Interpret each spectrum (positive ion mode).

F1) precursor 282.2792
95.0857, int 0.08 <C7H11+ loss of C11H25NO>
97.0650, int 0.03 <C6H9O+ loss of C12H27N>
97.1013, int 0.13 <C7H13+ loss of C11H23NO>
100.0758, int 0.06 <C5H10NO+ loss of C13H26>
109.1013, int 0.07 <C8H13+ loss of C10H23NO>
111.0806, int 0.04 <C7H11O+ loss of C11H25N>
111.1170, int 0.09 <C8H15+ loss of C10H21NO>
114.0914, int 0.09 <C6H12NO+ loss of C12H24>
121.1012, int 0.06 <C9H13+ loss of C9H23NO>
123.1169, int 0.04 <C9H15+ loss of C9H21NO>
125.0962, int 0.04 <C8H13O+ loss of C10H23N>
125.1325, int 0.03 <C9H17+ loss of C9H19NO>
128.1070, int 0.08 <C7H14NO+ loss of C11H22>
135.1168, int 0.10 <C10H15+ loss of C8H21NO>
139.1118, int 0.04 <C9H15O+ loss of C9H21N>
142.1226, int 0.06 <C8H16NO+ loss of C10H20>
149.1325, int 0.08 <C11H17+ loss of C7H19NO>
153.1275, int 0.03 <C10H17O+ loss of C8H19N>
156.1383, int 0.05 <C9H18NO+ loss of C9H18>
163.1482, int 0.06
170.1539, int 0.04 <C10H20NO+ loss of C8H16>
177.1638, int 0.04
184.1696, int 0.03 <C11H22NO+ loss of C7H14>
191.1795, int 0.03
212.2005, int 0.03 <C13H26NO+ loss of C5H10>
247.2419, int 0.29 <C18H31+ loss of H2O + NH3>
265.2526, int 0.27 <C18H33O+ loss of NH3>
282.2793, int 1.00 <C18H36NO+ precursor>
Tentatively the lipid FA 18:1 amide (C18H35NO, [M+H]+). RT 26.4 min.

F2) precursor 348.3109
95.0857, int 0.77 <C7H11+>
97.1013, int 0.86 <C7H13+>
107.0856, int 0.40 <C8H11+>
109.1012, int 1.00 <C8H13+>
111.1168, int 0.81 <C8H15+>
121.1012, int 0.60 <C9H13+>
123.1168, int 0.96 <C9H15+>
135.1167, int 0.67 <C10H15+>
137.1323, int 0.47 <C10H17+>
139.0753, int 0.68 <C8H11O2+>
149.0960, int 0.49 <C10H13O+ loss of C9H29NO3>
149.1326, int 0.48 <C11H17+ loss of C8H25NO4>
151.1480, int 0.41 <C11H19+ loss of C8H23NO4>
153.0910, int 0.65 <C9H13O2+ loss of C10H29NO2>
163.1116, int 0.44 <C11H15O+ loss of C8H27NO3>
163.1484, int 0.41 <C12H19+ loss of C7H23NO4>
165.1635, int 0.35 <C12H21+ loss of C7H21NO4>
167.1064, int 0.40 <C10H15O2+ loss of C9H27NO2>
177.1633, int 0.46 <C13H21+ loss of C6H21NO4>
181.1219, int 0.80 <C11H17O2+ loss of C8H25NO2>
195.1380, int 0.47
209.1535, int 0.41
223.1693, int 0.56
237.1844, int 0.63
251.2000, int 0.36
265.2159, int 0.60
279.2314, int 0.49
331.2986, int 0.64
Best ion formula, uncertain: C19H42NO4+. This ion alone may not settle the call. RT 26.2 min.

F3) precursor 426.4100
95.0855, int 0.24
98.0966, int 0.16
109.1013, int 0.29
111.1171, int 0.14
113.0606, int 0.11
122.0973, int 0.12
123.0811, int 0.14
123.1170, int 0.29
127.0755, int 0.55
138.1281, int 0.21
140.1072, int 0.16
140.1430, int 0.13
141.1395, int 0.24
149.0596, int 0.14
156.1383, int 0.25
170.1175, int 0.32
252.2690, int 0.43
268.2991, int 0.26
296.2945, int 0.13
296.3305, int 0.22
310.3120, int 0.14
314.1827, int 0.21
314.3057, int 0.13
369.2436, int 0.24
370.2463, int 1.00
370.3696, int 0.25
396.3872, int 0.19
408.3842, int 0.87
Small ions: 141.1395 C8H17N2+, 140.1430 C9H18N+, 138.1281 C9H16N+, 123.1170 C9H15+, 123.0811 C8H11O+, 122.0973 C8H12N+, 113.0606 C6H9O2+, 111.1171 C8H15+, 109.1013 C8H13+, 98.0966 C6H12N+, 95.0855 C7H11+. RT 27.2 min.

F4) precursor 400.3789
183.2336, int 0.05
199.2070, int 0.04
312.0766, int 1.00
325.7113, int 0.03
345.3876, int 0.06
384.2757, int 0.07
Best ion formula, uncertain: C24H50NO3+. A better scan would help confirm this. Much of the strong signal is not assigned to this ion. RT 27.4 min.

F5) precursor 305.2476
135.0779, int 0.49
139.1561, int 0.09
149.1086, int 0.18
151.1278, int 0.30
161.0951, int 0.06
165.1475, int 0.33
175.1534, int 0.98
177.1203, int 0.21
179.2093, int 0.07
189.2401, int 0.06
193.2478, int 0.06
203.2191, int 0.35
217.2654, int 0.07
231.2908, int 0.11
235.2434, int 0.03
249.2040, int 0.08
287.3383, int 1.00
Composition C20H33O2+; not identified further. A better scan would help confirm this. Much of the strong signal is not assigned to this ion. RT 27.9 min.

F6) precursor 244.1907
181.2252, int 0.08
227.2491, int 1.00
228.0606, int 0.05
Best ion formula, uncertain: C13H26NO3+. Much of the strong signal is not assigned to this ion. RT 27.6 min.

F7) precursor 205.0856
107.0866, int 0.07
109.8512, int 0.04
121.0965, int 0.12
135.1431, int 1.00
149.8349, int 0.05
Small ions: 107.0866 C8H11+. RT 26.9 min.

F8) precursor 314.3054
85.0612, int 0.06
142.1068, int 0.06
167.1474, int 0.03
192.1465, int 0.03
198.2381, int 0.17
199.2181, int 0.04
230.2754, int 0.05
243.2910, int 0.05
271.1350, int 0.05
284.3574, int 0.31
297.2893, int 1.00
Best ion formula, uncertain: C19H40NO2+. Much of the strong signal is not assigned to this ion. RT 27.9 min.

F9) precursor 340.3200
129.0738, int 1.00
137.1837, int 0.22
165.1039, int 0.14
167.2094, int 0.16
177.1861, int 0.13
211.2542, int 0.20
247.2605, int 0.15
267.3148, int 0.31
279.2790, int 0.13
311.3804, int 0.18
Composition C21H42NO2+; not identified further. A better scan would help confirm this. Much of the strong signal is not assigned to this ion. RT 27.9 min.

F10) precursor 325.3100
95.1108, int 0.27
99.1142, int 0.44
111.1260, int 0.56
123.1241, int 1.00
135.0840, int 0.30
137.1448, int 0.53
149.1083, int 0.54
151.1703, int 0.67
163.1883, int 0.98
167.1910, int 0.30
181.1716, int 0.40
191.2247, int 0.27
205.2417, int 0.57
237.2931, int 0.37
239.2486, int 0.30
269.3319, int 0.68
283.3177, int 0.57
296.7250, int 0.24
Composition C21H41O2+; not identified further. A better scan would help confirm this. Much of the strong signal is not assigned to this ion. RT 25.6 min.

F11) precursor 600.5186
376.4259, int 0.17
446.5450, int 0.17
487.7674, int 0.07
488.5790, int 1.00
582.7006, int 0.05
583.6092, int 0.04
Likely inorganic or metal-containing ion. RT 26.9 min.

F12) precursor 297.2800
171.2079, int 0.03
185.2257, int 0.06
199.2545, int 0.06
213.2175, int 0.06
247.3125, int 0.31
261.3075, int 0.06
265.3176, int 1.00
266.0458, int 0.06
Composition C19H37O2+; not identified further. A better scan would help confirm this. Much of the strong signal is not assigned to this ion. RT 27.8 min.

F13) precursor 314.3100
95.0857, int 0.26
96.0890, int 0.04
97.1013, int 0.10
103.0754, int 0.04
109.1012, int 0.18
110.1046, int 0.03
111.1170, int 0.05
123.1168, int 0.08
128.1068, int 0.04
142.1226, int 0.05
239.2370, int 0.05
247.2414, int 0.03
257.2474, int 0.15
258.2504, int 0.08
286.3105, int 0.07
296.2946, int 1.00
Small ions: 109.1012 C8H13+, 97.1013 C7H13+, 95.0857 C7H11+. RT 25.9 min.

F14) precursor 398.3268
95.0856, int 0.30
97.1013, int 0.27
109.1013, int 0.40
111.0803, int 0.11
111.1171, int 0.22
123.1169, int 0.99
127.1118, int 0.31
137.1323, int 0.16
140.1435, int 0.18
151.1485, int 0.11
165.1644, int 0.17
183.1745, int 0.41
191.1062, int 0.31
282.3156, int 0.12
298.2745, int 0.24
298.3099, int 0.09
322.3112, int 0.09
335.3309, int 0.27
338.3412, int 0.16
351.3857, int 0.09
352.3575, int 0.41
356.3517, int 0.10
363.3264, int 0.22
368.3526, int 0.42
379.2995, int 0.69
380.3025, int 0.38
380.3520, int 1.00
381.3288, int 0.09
Small ions: 165.1644 C12H21+, 151.1485 C11H19+, 140.1435 C9H18N+, 137.1323 C10H17+, 123.1169 C9H15+, 111.1171 C8H15+, 109.1013 C8H13+, 97.1013 C7H13+, 95.0856 C7H11+. RT 27.8 min.

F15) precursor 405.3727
95.0857, int 0.44 <C7H11+>
97.0649, int 0.13 <C6H9O+>
97.1013, int 0.26 <C7H13+>
107.0859, int 0.13 <C8H11+>
109.1013, int 0.80 <C8H13+>
111.1170, int 0.28 <C8H15+>
121.1012, int 0.29 <C9H13+>
123.0806, int 0.19 <C8H11O+>
123.1169, int 0.70 <C9H15+>
125.0961, int 0.14 <C8H13O+>
135.0801, int 0.14 <C9H11O+>
135.1168, int 0.22 <C10H15+>
137.0961, int 0.46 <C9H13O+>
137.1323, int 0.24 <C10H17+>
139.1119, int 0.28 <C9H15O+>
140.1434, int 1.00
149.0596, int 0.13
149.1324, int 0.22 <C11H17+>
151.1115, int 0.13 <C10H15O+>
151.1480, int 0.26 <C11H19+>
163.1481, int 0.17 <C12H19+>
165.1640, int 0.13 <C12H21+>
177.1271, int 0.14 <C12H17O+>
177.1638, int 0.13 <C13H21+>
179.1427, int 0.13 <C12H19O+>
235.2057, int 0.15 <C16H27O+ loss of C11H22O>
277.2522, int 0.14 <C19H33O+ loss of C8H16O>
387.3647, int 0.24 <C27H47O+ loss of H2O>
Best ion formula, uncertain: C27H49O2+. RT 27.2 min.

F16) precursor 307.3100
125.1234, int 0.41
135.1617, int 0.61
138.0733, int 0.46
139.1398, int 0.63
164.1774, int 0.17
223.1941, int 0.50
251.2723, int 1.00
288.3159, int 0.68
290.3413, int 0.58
Best ion formula, uncertain: C20H39N2+. Much of the strong signal is not assigned to this ion. RT 27.7 min.

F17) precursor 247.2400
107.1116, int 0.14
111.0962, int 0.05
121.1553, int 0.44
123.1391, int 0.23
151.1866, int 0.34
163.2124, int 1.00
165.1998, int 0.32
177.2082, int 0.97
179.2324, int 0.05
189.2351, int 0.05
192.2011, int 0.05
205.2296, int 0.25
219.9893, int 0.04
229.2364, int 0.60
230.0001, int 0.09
Composition C18H31+; not identified further. A better scan would help confirm this. Much of the strong signal is not assigned to this ion. RT 26.0 min.

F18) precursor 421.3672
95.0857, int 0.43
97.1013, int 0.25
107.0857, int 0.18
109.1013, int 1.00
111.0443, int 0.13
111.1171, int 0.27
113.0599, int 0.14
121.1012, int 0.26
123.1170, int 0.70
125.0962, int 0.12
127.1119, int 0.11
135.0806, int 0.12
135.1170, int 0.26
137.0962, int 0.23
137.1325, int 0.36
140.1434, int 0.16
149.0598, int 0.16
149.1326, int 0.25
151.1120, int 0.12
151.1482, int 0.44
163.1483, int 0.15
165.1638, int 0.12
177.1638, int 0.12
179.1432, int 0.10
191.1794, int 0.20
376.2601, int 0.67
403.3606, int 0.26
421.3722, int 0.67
Small ions: 165.1638 C12H21+, 163.1483 C12H19+, 151.1482 C11H19+, 149.1326 C11H17+, 140.1434 C9H18N+, 137.1325 C10H17+, 135.1170 C10H15+, 123.1170 C9H15+, 121.1012 C9H13+, 111.1171 C8H15+, 109.1013 C8H13+, 107.0857 C8H11+, 97.1013 C7H13+, 95.0857 C7H11+. RT 25.5 min.

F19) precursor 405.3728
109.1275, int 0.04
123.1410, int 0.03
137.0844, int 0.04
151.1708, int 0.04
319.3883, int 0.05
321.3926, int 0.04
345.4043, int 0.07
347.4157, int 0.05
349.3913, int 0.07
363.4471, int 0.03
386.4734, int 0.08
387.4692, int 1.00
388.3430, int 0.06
Best ion formula, uncertain: C27H49O2+. A better scan would help confirm this. Much of the strong signal is not assigned to this ion. RT 26.1 min.

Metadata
Organism: Homo sapiens
Instrument: LTQ Orbitrap Velos
Preparation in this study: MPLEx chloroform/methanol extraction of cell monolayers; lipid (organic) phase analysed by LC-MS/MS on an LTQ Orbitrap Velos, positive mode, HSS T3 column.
Material: primary human airway epithelial cells
Time: 12 h
Method: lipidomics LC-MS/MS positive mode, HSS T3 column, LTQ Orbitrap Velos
Treatment: icMERS-CoV infection
Project: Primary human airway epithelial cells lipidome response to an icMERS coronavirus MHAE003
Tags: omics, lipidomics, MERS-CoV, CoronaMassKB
